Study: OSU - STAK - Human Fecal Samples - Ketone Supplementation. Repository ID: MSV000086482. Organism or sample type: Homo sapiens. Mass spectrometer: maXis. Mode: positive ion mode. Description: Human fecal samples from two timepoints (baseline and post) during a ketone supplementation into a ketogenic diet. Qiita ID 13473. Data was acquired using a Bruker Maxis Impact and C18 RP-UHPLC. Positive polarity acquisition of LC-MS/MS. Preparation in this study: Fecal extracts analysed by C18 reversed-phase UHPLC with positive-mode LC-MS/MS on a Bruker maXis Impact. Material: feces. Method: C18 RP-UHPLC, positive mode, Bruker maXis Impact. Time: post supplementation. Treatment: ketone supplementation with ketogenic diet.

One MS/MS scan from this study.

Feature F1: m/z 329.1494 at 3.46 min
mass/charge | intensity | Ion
105.0338 | 32.6 | C7H5O+
110.0717 | 14.4 | 
123.0396 | 15.0 | C2H7N2O4+
124.0760 | 15.5 | C7H10NO+
132.0431 | 17.1 | 
149.0601 | 100.0 | C9H9O2+ (loss of C9H12N2O2)
166.0832 | 17.8 | 
170.1538 | 31.3 | 
180.1014 | 17.8 | C10H14NO2+ (loss of C8H7NO2)
183.0630 | 14.6 | 
188.1647 | 56.1 | 
191.0565 | 34.9 | C10H9NO3+•
253.0874 | 23.9 | 
329.1483 | 54.4 | precursor
Tentative composition C18H21N2O4+.
